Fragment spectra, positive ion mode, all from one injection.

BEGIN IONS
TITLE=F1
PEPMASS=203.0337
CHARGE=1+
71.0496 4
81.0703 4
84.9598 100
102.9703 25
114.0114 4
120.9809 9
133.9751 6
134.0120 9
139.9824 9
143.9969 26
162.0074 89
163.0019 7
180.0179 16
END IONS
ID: Likely calcium adduct ion: CaC5H11N2O4+. (p = 0.66). Retention 2.8 min.

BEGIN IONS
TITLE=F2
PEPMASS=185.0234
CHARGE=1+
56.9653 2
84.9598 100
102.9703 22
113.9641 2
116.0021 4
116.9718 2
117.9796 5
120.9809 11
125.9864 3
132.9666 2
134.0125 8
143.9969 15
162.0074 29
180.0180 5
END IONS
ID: Likely calcium adduct ion: CaC5H9N2O3+. (p = 0.93). Retention 2.9 min.

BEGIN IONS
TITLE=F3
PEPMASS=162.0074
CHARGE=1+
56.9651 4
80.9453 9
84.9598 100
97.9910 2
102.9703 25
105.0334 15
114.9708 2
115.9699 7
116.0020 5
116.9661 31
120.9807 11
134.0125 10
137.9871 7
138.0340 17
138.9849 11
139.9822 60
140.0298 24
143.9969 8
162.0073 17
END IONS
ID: Reads as inorganic or metal-containing ion. (p = 0.80). Retention 3.0 min.

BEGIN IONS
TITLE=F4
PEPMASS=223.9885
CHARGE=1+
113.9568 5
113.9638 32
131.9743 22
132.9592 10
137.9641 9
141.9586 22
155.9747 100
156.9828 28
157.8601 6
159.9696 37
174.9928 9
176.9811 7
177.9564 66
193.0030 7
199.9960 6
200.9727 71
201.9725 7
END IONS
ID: Reads as inorganic or metal-containing ion. (p = 0.80). Retention 3.0 min.

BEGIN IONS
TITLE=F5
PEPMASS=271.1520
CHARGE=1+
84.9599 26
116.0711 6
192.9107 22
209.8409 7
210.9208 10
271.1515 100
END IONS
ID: Reads as inorganic or metal-containing ion. A better scan would help confirm this. (p = 0.71). Retention 2.8 min.

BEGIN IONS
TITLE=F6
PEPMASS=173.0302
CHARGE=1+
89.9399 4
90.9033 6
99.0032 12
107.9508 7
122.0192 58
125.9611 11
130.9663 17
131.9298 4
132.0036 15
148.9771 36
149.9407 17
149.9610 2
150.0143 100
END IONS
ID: Reads as inorganic or metal-containing ion. (p = 0.80). Retention 2.9 min.

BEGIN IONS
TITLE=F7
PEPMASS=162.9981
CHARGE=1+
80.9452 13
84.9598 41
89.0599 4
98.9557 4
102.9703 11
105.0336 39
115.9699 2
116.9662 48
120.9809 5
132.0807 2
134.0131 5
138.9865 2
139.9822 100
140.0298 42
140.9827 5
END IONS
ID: Reads as inorganic or metal-containing ion. (p = 0.80). Retention 2.8 min.

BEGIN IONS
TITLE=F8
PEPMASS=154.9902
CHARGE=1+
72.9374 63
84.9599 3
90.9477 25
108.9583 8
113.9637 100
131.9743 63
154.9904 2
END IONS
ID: Reads as inorganic or metal-containing ion. (p = 0.80). Retention 2.9 min.

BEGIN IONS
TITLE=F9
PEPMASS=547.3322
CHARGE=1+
87.0445 7 C4H7O2+
89.0597 100 C4H9O2+ from *CCOCCO
133.0862 56 C6H13O3+ from *CCOCCOCCO
177.1119 11 C8H17O4+ from *CCOCCOCCOCCO
271.7271 8
394.0019 7
END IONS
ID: [M+H]+ of C24H50O13, probably dodecaethylene glycol, OCCOCCOCCOCCOCCOCCOCCOCCOCCOCCOCCOCCO. Likely class: Organooxygen compounds. (p = 0.84). Retention 3.0 min.
Chance of each structure for C24H50O13 [M+H]+: dodecaethylene glycol, OCCOCCOCCOCCOCCOCCOCCOCCOCCOCCOCCOCCO: 0.84; not listed: 0.16

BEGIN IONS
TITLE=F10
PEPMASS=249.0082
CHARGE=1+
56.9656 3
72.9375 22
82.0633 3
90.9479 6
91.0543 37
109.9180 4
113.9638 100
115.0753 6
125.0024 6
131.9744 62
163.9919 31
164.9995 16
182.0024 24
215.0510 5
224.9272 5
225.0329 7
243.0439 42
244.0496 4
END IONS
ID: Likely iron adduct ion: FeC10H11NO3+. (p = 0.50). Retention 2.8 min.

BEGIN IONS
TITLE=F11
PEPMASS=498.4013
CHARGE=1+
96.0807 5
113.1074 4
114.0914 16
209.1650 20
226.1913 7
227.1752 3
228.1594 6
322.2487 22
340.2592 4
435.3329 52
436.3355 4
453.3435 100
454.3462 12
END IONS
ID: Mass differences fit C2H7N to 453.3435. By mass alone: 96.0807 C6H10N+. Formula: undetermined. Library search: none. Retention 2.9 min.

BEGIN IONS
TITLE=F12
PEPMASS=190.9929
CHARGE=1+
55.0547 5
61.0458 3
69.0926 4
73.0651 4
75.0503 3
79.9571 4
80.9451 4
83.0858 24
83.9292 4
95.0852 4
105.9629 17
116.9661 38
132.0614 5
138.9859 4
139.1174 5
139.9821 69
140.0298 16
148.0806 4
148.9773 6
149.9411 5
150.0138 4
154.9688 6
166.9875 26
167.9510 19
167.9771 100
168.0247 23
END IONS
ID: Reads as inorganic or metal-containing ion. (p = 0.80). Retention 2.9 min.

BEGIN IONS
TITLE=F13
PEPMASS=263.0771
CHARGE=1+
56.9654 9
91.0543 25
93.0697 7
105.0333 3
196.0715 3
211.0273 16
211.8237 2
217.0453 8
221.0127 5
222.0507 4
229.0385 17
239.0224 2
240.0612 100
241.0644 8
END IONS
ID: By mass alone: 93.0697 C7H9+. Formula: undetermined. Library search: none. Retention 2.8 min.

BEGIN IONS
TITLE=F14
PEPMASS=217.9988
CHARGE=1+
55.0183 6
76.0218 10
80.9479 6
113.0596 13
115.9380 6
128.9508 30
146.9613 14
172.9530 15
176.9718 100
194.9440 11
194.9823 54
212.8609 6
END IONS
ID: Reads as inorganic or metal-containing ion. (p = 0.80). Retention 2.8 min.

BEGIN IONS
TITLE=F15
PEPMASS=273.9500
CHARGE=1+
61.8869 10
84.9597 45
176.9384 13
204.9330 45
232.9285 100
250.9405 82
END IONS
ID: Reads as inorganic or metal-containing ion. (p = 0.80). Retention 3.0 min.

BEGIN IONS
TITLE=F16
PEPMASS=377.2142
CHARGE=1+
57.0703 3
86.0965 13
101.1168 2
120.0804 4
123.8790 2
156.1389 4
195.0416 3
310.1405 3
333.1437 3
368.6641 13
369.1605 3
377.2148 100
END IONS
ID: By mass alone: 156.1389 C9H18NO+, 120.0804 C8H10N+, 86.0965 C5H12N+, 57.0703 C4H9+. Often a marker: 120.0804 (phenylalanine immonium), 86.0965 (leucine or isoleucine immonium); isomers are possible. Formula: undetermined. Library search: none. Retention 2.8 min.

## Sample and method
Organism or sample type: Homo sapiens
MS platform: Q Exactive
Preparation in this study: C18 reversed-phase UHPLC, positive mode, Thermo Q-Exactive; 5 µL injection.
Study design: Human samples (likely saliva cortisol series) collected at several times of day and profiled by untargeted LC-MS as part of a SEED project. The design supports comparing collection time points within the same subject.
Run details: time: waking; method: C18 reversed-phase, positive mode, Q Exactive
Study: SEED - - part 1 Jan 2018
Tags: SEED, Human
